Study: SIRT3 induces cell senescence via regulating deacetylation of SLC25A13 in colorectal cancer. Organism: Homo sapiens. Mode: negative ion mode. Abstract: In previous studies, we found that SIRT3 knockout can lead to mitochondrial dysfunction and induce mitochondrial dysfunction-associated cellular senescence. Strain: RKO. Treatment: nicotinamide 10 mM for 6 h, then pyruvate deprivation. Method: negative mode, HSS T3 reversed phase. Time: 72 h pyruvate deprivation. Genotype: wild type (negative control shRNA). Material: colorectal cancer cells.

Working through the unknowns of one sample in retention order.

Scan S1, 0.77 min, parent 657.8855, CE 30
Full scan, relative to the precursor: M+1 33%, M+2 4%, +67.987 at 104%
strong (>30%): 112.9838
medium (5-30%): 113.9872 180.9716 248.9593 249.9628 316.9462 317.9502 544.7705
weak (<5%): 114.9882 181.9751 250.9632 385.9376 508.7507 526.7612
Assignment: Reads as inorganic or metal-containing ion.

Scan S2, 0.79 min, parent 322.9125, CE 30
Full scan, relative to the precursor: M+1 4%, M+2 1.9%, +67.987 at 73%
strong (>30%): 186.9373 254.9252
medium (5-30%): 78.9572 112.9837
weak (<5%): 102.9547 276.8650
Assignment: Reads as inorganic or metal-containing ion.

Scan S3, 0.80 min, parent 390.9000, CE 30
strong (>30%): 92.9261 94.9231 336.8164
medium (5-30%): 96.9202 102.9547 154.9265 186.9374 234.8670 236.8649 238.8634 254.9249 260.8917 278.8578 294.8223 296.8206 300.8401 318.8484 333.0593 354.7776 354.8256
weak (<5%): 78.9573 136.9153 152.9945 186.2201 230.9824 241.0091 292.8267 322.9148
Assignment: Reads as inorganic or metal-containing ion. The spectrum may be mixed.

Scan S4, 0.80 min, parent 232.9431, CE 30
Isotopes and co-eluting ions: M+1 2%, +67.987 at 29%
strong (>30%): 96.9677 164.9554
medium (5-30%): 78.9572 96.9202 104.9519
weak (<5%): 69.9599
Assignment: Reads as inorganic or metal-containing ion.

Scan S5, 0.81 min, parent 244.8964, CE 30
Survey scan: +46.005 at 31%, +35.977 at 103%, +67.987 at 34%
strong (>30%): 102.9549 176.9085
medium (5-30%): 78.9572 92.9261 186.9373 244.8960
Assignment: Reads as inorganic or metal-containing ion.

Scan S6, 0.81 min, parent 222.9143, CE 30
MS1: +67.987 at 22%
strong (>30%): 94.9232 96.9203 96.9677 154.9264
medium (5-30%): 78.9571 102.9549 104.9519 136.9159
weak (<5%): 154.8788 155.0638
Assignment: Reads as inorganic or metal-containing ion.

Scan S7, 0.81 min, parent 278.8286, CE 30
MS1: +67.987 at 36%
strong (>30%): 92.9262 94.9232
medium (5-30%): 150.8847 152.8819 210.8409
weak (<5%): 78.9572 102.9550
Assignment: Reads as inorganic or metal-containing ion.

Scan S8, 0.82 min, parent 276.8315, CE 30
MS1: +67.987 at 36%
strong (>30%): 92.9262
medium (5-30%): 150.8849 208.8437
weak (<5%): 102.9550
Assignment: Reads as inorganic or metal-containing ion.

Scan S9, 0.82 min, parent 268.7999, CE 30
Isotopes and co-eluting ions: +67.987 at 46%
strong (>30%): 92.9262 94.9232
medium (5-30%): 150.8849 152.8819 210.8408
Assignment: Reads as inorganic or metal-containing ion.

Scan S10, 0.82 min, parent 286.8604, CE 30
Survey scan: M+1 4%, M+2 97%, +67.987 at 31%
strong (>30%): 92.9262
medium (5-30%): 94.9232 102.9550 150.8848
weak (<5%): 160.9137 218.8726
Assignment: Reads as inorganic or metal-containing ion. A better scan would help confirm this.

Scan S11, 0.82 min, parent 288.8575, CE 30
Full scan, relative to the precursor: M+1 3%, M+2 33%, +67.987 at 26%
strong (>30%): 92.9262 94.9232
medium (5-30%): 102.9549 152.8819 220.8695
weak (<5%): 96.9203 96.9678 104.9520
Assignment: Reads as inorganic or metal-containing ion.

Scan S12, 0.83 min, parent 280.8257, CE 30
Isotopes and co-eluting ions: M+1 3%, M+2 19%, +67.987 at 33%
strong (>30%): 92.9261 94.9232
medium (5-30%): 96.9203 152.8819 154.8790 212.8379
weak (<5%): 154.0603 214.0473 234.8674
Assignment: Reads as inorganic or metal-containing ion.

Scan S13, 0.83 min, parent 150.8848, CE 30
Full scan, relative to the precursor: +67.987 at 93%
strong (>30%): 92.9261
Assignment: Reads as inorganic or metal-containing ion.

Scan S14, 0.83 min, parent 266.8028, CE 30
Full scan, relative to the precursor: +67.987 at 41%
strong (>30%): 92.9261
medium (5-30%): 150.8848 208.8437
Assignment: Likely salt cluster ion: Cl5Na4-.

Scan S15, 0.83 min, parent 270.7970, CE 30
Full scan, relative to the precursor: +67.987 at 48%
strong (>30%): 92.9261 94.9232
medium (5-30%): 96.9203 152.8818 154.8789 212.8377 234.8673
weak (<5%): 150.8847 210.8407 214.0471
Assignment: Reads as inorganic or metal-containing ion.

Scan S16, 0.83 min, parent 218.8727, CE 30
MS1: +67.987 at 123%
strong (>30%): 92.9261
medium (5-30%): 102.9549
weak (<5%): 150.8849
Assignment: Reads as inorganic or metal-containing ion.

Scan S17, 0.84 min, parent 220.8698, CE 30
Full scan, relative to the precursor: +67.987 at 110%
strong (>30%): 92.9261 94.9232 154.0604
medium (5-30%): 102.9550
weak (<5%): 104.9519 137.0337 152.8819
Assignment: Reads as inorganic or metal-containing ion.

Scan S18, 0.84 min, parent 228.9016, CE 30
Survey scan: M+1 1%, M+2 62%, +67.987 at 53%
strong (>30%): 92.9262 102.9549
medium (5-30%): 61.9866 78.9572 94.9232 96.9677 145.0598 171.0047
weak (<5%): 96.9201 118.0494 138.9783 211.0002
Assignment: Reads as inorganic or metal-containing ion.

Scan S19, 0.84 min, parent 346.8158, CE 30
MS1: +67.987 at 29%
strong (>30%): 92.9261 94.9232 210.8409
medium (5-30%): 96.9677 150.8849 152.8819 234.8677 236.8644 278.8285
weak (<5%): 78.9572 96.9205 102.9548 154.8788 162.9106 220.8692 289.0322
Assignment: Reads as inorganic or metal-containing ion.
